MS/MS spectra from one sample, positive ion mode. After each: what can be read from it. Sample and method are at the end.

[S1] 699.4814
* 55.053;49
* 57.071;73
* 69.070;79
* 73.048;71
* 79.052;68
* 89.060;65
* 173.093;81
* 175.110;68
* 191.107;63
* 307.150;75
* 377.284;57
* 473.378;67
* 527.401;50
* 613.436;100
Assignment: Small ions: 89.060 C4H9O2+, 69.070 C5H9+. tR 11.0 min.

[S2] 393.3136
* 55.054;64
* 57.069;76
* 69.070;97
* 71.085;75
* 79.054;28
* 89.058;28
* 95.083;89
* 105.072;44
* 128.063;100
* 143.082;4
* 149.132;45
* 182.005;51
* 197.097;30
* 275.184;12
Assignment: Small ions: 149.132 C11H17+, 79.054 C6H7+, 71.085 C5H11+, 69.070 C5H9+, 55.054 C4H7+. tR 11.1 min.

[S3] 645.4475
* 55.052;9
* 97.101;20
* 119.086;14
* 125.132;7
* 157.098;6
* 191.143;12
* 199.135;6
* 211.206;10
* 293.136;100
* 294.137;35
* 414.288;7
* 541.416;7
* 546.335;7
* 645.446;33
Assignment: Small ions: 125.132 C9H17+, 119.086 C9H11+, 97.101 C7H13+. Tentative formulas, best first: C37H61N2O7+, score 0.30. tR 11.2 min.

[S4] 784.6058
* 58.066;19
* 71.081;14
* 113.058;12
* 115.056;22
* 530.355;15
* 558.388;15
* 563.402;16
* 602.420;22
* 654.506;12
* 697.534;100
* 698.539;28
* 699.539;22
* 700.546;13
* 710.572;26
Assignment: Small ions: 58.066 C3H8N+. tR 11.3 min.

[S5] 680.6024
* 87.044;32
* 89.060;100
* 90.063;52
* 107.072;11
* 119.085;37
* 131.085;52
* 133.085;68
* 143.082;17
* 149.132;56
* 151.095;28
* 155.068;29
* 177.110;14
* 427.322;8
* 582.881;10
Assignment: Small ions: 149.132 C11H17+, 131.085 C10H11+, 119.085 C9H11+, 89.060 C4H9O2+, 87.044 C4H7O2+. tR 11.4 min.

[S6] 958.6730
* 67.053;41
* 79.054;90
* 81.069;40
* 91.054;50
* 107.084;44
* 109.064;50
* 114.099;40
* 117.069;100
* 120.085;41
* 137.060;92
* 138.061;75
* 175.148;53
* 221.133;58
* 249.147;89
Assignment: Small ions: 137.060 C8H9O2+, 91.054 C7H7+, 81.069 C6H9+, 79.054 C6H7+. tR 11.4 min.

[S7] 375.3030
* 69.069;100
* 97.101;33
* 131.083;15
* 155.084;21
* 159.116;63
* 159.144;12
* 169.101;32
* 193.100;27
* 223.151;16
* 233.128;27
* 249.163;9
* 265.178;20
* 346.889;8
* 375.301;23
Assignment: Small ions: 169.101 C13H13+, 97.101 C7H13+, 69.069 C5H9+. tR 11.5 min.

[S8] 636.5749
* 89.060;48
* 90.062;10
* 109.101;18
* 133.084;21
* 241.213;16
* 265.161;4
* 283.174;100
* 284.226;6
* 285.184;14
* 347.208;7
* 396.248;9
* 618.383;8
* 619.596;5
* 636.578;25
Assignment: Small ions: 109.101 C8H13+, 89.060 C4H9O2+. tR 11.5 min.

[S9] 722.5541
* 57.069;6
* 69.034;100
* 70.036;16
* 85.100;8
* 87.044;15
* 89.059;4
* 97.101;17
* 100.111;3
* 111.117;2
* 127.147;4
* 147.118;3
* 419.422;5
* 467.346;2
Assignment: Small ions: 97.101 C7H13+, 87.044 C4H7O2+, 85.100 C6H13+, 69.034 C4H5O+, 57.069 C4H9+. Tentative formulas, best first: C40H77NNaO8+, score 0.12. tR 11.8 min.

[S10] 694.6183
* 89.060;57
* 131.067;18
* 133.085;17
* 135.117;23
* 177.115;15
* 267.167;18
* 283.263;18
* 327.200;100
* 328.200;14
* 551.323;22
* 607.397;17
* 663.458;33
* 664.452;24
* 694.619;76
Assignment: Small ions: 135.117 C10H15+, 89.060 C4H9O2+. tR 11.9 min.

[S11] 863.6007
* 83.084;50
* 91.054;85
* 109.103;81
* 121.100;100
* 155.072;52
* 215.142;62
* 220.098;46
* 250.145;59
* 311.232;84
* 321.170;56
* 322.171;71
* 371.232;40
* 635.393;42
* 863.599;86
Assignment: Small ions: 91.054 C7H7+. tR 12.1 min.

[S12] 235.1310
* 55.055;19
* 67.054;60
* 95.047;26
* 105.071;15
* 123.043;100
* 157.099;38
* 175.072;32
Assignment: Small ions: 67.054 C5H7+, 55.055 C4H7+. tR 12.2 min.

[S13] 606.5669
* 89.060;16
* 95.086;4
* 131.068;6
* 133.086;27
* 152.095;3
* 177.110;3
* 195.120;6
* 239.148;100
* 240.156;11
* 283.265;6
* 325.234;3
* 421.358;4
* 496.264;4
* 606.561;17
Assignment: Small ions: 133.086 C6H13O3+, 89.060 C4H9O2+. tR 12.2 min.

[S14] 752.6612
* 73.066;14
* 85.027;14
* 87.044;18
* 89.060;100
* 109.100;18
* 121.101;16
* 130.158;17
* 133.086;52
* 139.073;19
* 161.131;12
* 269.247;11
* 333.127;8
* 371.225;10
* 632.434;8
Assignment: Small ions: 130.158 C8H20N+, 121.101 C9H13+, 89.060 C4H9O2+, 87.044 C4H7O2+. tR 12.3 min.

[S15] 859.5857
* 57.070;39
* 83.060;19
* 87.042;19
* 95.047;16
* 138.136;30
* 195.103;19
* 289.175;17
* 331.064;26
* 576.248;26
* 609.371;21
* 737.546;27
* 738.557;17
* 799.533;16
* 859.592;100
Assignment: Small ions: 83.060 C4H7N2+, 57.070 C4H9+. tR 12.3 min.

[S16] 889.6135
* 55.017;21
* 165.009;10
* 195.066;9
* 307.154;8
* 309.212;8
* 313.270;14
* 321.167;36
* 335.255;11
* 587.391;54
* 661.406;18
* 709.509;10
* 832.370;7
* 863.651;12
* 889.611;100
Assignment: Small ions: 55.017 C3H3O+. tR 12.4 min.

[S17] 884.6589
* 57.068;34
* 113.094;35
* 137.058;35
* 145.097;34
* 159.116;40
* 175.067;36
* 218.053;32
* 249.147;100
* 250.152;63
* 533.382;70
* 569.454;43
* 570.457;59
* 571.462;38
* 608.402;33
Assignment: Small ions: 159.116 C12H15+. tR 12.4 min.

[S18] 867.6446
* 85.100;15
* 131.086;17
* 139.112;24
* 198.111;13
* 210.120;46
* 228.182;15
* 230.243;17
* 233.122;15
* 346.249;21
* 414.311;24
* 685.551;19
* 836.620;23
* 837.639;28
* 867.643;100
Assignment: Small ions: 139.112 C9H15O+, 131.086 C10H11+. tR 12.4 min.

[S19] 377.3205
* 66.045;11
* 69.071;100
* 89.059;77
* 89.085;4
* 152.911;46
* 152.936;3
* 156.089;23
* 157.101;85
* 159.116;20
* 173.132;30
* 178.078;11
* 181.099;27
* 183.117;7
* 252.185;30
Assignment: Small ions: 173.132 C13H17+, 159.116 C12H15+, 157.101 C12H13+, 89.059 C4H9O2+, 69.071 C5H9+. tR 12.4 min.

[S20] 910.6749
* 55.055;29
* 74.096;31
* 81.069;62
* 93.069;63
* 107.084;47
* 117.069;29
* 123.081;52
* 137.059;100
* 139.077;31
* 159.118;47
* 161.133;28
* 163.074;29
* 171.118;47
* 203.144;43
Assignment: Small ions: 161.133 C12H17+, 123.081 C8H11O+, 117.069 C9H9+, 93.069 C7H9+, 81.069 C6H9+, 74.096 C4H12N+, 55.055 C4H7+. tR 12.5 min.

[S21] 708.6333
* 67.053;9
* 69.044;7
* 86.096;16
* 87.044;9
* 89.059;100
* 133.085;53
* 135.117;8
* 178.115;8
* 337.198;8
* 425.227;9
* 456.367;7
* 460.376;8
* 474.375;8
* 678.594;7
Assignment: Small ions: 135.117 C10H15+, 89.059 C4H9O2+, 87.044 C4H7O2+, 86.096 C5H12N+, 69.044 C3H5N2+. tR 12.5 min.

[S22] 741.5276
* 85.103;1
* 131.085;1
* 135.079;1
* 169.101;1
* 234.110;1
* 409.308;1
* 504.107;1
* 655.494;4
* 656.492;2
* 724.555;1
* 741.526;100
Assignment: Small ions: 169.101 C13H13+, 131.085 C10H11+. tR 12.5 min.

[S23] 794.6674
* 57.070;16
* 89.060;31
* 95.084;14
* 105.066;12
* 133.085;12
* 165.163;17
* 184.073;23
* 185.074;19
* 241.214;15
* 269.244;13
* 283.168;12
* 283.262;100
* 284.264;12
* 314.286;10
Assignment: Small ions: 89.060 C4H9O2+, 57.070 C4H9+. tR 12.5 min.

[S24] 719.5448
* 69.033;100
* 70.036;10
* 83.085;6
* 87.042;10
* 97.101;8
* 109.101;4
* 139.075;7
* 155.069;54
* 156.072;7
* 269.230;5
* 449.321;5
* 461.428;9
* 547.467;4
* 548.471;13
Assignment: Small ions: 97.101 C7H13+, 83.085 C6H11+. tR 12.5 min.

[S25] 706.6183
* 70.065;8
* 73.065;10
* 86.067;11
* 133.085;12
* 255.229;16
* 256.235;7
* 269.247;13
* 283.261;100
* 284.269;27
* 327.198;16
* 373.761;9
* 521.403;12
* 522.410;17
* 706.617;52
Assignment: Best ion formula, uncertain: C40H84NO8+. This scan alone may not settle the call. tR 12.7 min.

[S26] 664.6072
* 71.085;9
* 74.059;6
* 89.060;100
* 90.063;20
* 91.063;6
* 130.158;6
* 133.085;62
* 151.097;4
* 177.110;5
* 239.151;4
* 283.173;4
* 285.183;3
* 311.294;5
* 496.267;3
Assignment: Small ions: 89.060 C4H9O2+, 74.059 C3H8NO+, 71.085 C5H11+. tR 12.7 min.

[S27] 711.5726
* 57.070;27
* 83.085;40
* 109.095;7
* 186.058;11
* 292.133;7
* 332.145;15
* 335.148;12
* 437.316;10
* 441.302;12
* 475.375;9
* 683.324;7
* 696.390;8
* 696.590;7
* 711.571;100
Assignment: Best ion formula, uncertain: C40H80NaO8+. This ion alone may not settle the call. tR 12.8 min.

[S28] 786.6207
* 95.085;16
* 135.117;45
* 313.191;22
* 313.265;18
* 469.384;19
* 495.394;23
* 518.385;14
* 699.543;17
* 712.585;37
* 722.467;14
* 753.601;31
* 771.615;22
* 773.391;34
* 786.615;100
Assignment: Small ions: 135.117 C10H15+, 95.085 C7H11+. tR 12.9 min.

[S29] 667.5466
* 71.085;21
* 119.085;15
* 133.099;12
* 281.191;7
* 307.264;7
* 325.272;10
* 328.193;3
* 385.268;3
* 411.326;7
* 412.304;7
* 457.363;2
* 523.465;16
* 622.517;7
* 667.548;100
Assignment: Small ions: 119.085 C9H11+, 71.085 C5H11+. tR 12.9 min.

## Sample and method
Organism or sample type: Tunicata
MS platform: 6545 Q-TOF LC/MS
Preparation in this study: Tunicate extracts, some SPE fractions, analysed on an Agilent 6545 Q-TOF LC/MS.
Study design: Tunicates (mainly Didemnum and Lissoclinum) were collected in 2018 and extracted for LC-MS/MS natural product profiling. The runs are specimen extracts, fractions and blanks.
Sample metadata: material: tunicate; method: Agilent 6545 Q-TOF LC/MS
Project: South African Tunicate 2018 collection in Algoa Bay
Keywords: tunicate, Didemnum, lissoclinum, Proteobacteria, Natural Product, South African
